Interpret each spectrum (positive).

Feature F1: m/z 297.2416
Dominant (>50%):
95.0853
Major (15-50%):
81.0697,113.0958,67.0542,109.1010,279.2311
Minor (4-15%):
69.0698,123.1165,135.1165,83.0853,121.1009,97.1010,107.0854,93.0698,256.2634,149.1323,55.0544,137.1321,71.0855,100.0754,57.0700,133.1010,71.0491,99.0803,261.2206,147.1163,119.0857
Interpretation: Tentatively the lipid FA 18:1;O2 (C18H34O4, [M+H-H2O]+). Elutes at 10.0 min.
Fragment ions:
  m/z 279.2311 C18H31O2+
  m/z 261.2206 C18H29O+
  m/z 149.1323 C11H17+
  m/z 147.1163 C11H15+
  m/z 137.1321 C10H17+
  m/z 135.1165 C10H15+
  m/z 133.1010 C10H13+
  m/z 123.1165 C9H15+
  m/z 119.0857 C9H11+
  m/z 113.0958 C7H13O+
  m/z 109.1010 C8H13+
  m/z 107.0854 C8H11+
  m/z 99.0803 C6H11O+
  m/z 97.1010 C7H13+
  m/z 95.0853 C7H11+
  m/z 93.0698 C7H9+
  m/z 83.0853 C6H11+
  m/z 81.0697 C6H9+
  m/z 71.0855 C5H11+
  m/z 71.0491 C4H7O+
  m/z 69.0698 C5H9+
  m/z 67.0542 C5H7+
  m/z 57.0700 C4H9+
  m/z 55.0544 C4H7+

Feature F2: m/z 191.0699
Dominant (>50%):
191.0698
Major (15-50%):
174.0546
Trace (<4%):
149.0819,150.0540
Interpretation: Tentative composition C11H11O3+. This ion alone may not settle the call. Elutes at 10.0 min.

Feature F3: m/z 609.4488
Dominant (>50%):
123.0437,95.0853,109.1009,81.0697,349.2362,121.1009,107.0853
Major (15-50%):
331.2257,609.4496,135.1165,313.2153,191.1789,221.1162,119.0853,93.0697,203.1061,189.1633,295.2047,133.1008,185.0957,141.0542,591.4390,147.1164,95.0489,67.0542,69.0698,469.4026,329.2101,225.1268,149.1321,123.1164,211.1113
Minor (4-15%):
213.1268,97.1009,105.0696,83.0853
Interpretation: Tentative composition C37H62NaO5+. This ion alone may not settle the call. Elutes at 10.0 min.
Fragment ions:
  m/z 609.4496 C37H62NaO5+ (precursor)
  m/z 591.4390 C37H60NaO4+
  m/z 469.4026 C32H53O2+
  m/z 349.2362 C21H33O4+
  m/z 331.2257 C21H31O3+
  m/z 329.2101 C21H29O3+
  m/z 313.2153 C21H29O2+
  m/z 295.2047 C21H27O+
  m/z 225.1268 C16H17O+
  m/z 221.1162 C13H17O3+
  m/z 213.1268 C15H17O+
  m/z 211.1113 C15H15O+
  m/z 203.1061 C13H15O2+
  m/z 191.1789 C14H23+
  m/z 189.1633 C14H21+
  m/z 185.0957 C13H13O+
  m/z 149.1321 C11H17+
  m/z 147.1164 C11H15+
  m/z 141.0542 C7H9O3+
  m/z 135.1165 C10H15+
  m/z 133.1008 C10H13+
  m/z 123.1164 C9H15+
  m/z 123.0437 C7H7O2+
  m/z 119.0853 C9H11+
  m/z 109.1009 C8H13+
  m/z 107.0853 C8H11+
  m/z 105.0696 C8H9+
  m/z 97.1009 C7H13+
  m/z 95.0853 C7H11+
  m/z 95.0489 C6H7O+
  m/z 93.0697 C7H9+
  m/z 83.0853 C6H11+
  m/z 81.0697 C6H9+
  m/z 69.0698 C5H9+
  m/z 67.0542 C5H7+

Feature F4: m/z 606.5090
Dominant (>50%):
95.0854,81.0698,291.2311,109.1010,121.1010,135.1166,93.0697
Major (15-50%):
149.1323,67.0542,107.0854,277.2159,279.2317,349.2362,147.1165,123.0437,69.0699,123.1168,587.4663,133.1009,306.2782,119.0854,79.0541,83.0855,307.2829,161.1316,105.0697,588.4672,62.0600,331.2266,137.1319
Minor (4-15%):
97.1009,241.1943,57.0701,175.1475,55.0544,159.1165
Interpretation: Tentative composition C37H68NO5+. Elutes at 10.1 min.
Fragment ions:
  m/z 349.2362 C21H33O4+
  m/z 331.2266 C21H31O3+
  m/z 306.2782 C20H36NO+
  m/z 291.2311 C19H31O2+
  m/z 279.2317 C18H31O2+
  m/z 277.2159 C18H29O2+
  m/z 241.1943 C18H25+
  m/z 175.1475 C13H19+
  m/z 161.1316 C12H17+
  m/z 159.1165 C12H15+
  m/z 149.1323 C11H17+
  m/z 147.1165 C11H15+
  m/z 137.1319 C10H17+
  m/z 135.1166 C10H15+
  m/z 133.1009 C10H13+
  m/z 123.1168 C9H15+
  m/z 123.0437 C7H7O2+
  m/z 119.0854 C9H11+
  m/z 109.1010 C8H13+
  m/z 107.0854 C8H11+
  m/z 105.0697 C8H9+
  m/z 97.1009 C7H13+
  m/z 95.0854 C7H11+
  m/z 93.0697 C7H9+
  m/z 83.0855 C6H11+
  m/z 81.0698 C6H9+
  m/z 79.0541 C6H7+
  m/z 69.0699 C5H9+
  m/z 67.0542 C5H7+
  m/z 57.0701 C4H9+
  m/z 55.0544 C4H7+

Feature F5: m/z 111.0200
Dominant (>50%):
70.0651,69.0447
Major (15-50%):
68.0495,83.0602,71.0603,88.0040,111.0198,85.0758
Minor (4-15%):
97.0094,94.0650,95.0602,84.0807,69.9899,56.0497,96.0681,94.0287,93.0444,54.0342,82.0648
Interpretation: Formula: undetermined. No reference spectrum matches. Elutes at 10.1 min.

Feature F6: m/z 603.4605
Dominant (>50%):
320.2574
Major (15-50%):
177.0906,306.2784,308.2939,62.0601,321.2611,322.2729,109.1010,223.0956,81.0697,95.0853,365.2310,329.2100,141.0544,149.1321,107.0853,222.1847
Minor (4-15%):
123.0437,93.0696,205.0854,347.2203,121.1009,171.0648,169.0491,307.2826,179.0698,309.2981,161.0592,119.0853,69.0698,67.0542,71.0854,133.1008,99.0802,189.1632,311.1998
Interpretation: Tentative composition C37H63O6+. This ion alone may not settle the call. Elutes at 10.1 min.
Fragment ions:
  m/z 365.2310 C21H33O5+
  m/z 347.2203 C21H31O4+
  m/z 329.2100 C21H29O3+
  m/z 311.1998 C21H27O2+
  m/z 223.0956 C12H15O4+
  m/z 205.0854 C12H13O3+
  m/z 189.1632 C14H21+
  m/z 179.0698 C10H11O3+
  m/z 177.0906 C11H13O2+
  m/z 171.0648 C8H11O4+
  m/z 169.0491 C8H9O4+
  m/z 161.0592 C10H9O2+
  m/z 149.1321 C11H17+
  m/z 141.0544 C7H9O3+
  m/z 133.1008 C10H13+
  m/z 123.0437 C7H7O2+
  m/z 119.0853 C9H11+
  m/z 109.1010 C8H13+
  m/z 107.0853 C8H11+
  m/z 99.0802 C6H11O+
  m/z 95.0853 C7H11+
  m/z 93.0696 C7H9+
  m/z 81.0697 C6H9+
  m/z 71.0854 C5H11+
  m/z 69.0698 C5H9+
  m/z 67.0542 C5H7+

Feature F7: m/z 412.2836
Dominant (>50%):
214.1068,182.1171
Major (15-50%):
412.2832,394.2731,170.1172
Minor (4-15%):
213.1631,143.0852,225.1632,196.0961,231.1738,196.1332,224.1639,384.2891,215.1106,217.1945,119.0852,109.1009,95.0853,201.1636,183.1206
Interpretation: Composition C26H38NO3+; not identified further. Elutes at 10.2 min.
Fragment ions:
  m/z 412.2832 C26H38NO3+ (precursor)
  m/z 394.2731 C26H36NO2+
  m/z 384.2891 C25H38NO2+
  m/z 231.1738 C16H23O+
  m/z 225.1632 C17H21+
  m/z 224.1639 C13H22NO2+
  m/z 217.1945 C16H25+
  m/z 213.1631 C16H21+
  m/z 201.1636 C15H21+
  m/z 196.1332 C11H18NO2+
  m/z 196.0961 C10H14NO3+
  m/z 182.1171 C10H16NO2+
  m/z 170.1172 C9H16NO2+
  m/z 143.0852 C11H11+
  m/z 119.0852 C9H11+
  m/z 109.1009 C8H13+
  m/z 95.0853 C7H11+

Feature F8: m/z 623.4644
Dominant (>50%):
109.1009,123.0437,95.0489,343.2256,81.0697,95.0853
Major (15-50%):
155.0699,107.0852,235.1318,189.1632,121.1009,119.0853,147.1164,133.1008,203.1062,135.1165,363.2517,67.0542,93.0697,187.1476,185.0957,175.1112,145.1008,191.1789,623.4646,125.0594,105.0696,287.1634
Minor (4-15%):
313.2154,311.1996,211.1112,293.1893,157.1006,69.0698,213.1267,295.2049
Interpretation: Low-mass fragments fit 157.1006 C12H13+, 155.0699 C8H11O3+, 147.1164 C11H15+, 145.1008 C11H13+, 135.1165 C10H15+, 133.1008 C10H13+, 125.0594 C7H9O2+, 123.0437 C7H7O2+, 119.0853 C9H11+, 109.1009 C8H13+, 107.0852 C8H11+, 105.0696 C8H9+, 95.0853 C7H11+, 95.0489 C6H7O+, 93.0697 C7H9+, 81.0697 C6H9+, 69.0698 C5H9+, 67.0542 C5H7+. Ranked ion formulas (unconfirmed): C40H63O5+ 0.38. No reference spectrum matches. Elutes at 10.2 min.

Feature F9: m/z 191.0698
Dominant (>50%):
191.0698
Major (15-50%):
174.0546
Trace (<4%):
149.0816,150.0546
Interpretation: Tentative composition C11H11O3+. This ion alone may not settle the call. Elutes at 10.2 min.

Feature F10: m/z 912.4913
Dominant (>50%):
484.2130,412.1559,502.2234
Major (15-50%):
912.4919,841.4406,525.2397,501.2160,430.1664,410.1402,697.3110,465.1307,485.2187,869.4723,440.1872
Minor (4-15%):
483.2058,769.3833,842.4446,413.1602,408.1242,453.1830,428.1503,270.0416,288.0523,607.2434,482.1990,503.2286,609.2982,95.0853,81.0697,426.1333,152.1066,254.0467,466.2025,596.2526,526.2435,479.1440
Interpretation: Low-mass fragments fit 152.1066 C9H14NO+, 95.0853 C7H11+, 81.0697 C6H9+. Formula: undetermined. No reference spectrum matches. Elutes at 10.2 min.

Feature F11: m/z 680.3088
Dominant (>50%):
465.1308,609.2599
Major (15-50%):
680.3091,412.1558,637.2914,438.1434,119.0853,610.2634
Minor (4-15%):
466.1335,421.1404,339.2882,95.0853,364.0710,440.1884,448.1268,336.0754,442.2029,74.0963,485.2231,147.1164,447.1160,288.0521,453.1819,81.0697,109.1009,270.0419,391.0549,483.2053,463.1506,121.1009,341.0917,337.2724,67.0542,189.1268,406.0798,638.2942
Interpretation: Low-mass fragments fit 147.1164 C11H15+, 119.0853 C9H11+, 109.1009 C8H13+, 95.0853 C7H11+, 81.0697 C6H9+, 74.0963 C4H12N+, 67.0542 C5H7+. Formula: undetermined. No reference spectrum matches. Elutes at 10.2 min.

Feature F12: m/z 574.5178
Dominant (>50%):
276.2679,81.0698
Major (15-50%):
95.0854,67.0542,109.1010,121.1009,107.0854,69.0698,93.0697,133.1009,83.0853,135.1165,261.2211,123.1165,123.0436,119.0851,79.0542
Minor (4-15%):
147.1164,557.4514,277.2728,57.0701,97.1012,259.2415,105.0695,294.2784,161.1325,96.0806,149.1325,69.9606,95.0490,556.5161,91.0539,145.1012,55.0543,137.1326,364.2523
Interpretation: Probably Cer 37:4;O2, C37H67NO3, as [M+H]+. Elutes at 10.3 min.
Fragment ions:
  m/z 294.2784 C19H36NO+
  m/z 276.2679 C19H34N+
  m/z 261.2211 C18H29O+
  m/z 259.2415 C19H31+
  m/z 161.1325 C12H17+
  m/z 149.1325 C11H17+
  m/z 147.1164 C11H15+
  m/z 145.1012 C11H13+
  m/z 137.1326 C10H17+
  m/z 135.1165 C10H15+
  m/z 133.1009 C10H13+
  m/z 123.1165 C9H15+
  m/z 123.0436 C7H7O2+
  m/z 119.0851 C9H11+
  m/z 109.1010 C8H13+
  m/z 107.0854 C8H11+
  m/z 105.0695 C8H9+
  m/z 97.1012 C7H13+
  m/z 96.0806 C6H10N+
  m/z 95.0854 C7H11+
  m/z 95.0490 C6H7O+
  m/z 93.0697 C7H9+
  m/z 91.0539 C7H7+
  m/z 83.0853 C6H11+
  m/z 81.0698 C6H9+
  m/z 79.0542 C6H7+
  m/z 69.0698 C5H9+
  m/z 67.0542 C5H7+
  m/z 57.0701 C4H9+
  m/z 55.0543 C4H7+

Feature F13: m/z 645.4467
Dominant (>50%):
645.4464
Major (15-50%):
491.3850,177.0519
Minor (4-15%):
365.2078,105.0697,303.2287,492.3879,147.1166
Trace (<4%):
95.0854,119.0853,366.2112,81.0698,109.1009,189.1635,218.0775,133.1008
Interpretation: Tentative composition C40H62NaO5+. Elutes at 10.4 min.
Fragment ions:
  m/z 645.4464 C40H62NaO5+ (precursor)
  m/z 491.3850 C32H52NaO2+
  m/z 365.2078 C22H30NaO3+
  m/z 303.2287 C18H32NaO2+
  m/z 189.1635 C14H21+
  m/z 177.0519 C8H10NaO3+
  m/z 147.1166 C11H15+
  m/z 133.1008 C10H13+
  m/z 119.0853 C9H11+
  m/z 109.1009 C8H13+
  m/z 105.0697 C8H9+
  m/z 95.0854 C7H11+
  m/z 81.0698 C6H9+

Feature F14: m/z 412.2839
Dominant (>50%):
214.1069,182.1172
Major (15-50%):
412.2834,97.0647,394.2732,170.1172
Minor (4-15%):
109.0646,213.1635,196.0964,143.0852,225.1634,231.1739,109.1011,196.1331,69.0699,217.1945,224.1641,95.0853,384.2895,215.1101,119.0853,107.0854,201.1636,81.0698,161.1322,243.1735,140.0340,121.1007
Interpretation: Composition C26H38NO3+; not identified further. Likely class: Prenol lipids. Elutes at 10.4 min.
Fragment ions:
  m/z 412.2834 C26H38NO3+ (precursor)
  m/z 394.2732 C26H36NO2+
  m/z 384.2895 C25H38NO2+
  m/z 243.1735 C17H23O+
  m/z 231.1739 C16H23O+
  m/z 225.1634 C17H21+
  m/z 224.1641 C13H22NO2+
  m/z 217.1945 C16H25+
  m/z 213.1635 C16H21+
  m/z 201.1636 C15H21+
  m/z 196.1331 C11H18NO2+
  m/z 196.0964 C10H14NO3+
  m/z 182.1172 C10H16NO2+
  m/z 170.1172 C9H16NO2+
  m/z 161.1322 C12H17+
  m/z 143.0852 C11H11+
  m/z 140.0340 C6H6NO3+
  m/z 119.0853 C9H11+
  m/z 109.1011 C8H13+
  m/z 109.0646 C7H9O+
  m/z 107.0854 C8H11+
  m/z 97.0647 C6H9O+
  m/z 95.0853 C7H11+
  m/z 81.0698 C6H9+
  m/z 69.0699 C5H9+

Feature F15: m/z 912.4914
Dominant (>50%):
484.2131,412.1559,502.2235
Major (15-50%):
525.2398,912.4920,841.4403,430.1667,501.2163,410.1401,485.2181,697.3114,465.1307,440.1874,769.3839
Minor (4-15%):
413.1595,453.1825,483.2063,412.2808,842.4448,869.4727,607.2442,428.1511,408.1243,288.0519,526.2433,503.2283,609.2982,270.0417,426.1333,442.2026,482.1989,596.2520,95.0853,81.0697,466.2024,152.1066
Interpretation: Low-mass fragments fit 152.1066 C9H14NO+, 95.0853 C7H11+, 81.0697 C6H9+. Formula: undetermined. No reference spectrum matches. Elutes at 10.4 min.

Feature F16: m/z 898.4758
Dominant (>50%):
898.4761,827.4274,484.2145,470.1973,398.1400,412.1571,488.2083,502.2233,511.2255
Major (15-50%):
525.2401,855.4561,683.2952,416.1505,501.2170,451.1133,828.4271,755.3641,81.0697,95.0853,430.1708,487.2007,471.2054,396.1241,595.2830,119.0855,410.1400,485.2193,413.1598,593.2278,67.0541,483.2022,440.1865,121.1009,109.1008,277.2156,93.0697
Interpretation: Low-mass fragments fit 119.0855 C9H11+, 109.1008 C8H13+, 95.0853 C7H11+, 93.0697 C7H9+, 81.0697 C6H9+, 67.0541 C5H7+. Formula: undetermined. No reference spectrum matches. Elutes at 10.5 min.

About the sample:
Source: Alternaria
Instrument: Q Exactive
Time: 3 weeks
Extract: ethyl acetate
Material: fungal culture extract
Method: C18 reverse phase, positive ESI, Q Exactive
Data set: Chemical and Genetic Fungal Diversity
Tags: LCMS, ALTERNARIA
MassIVE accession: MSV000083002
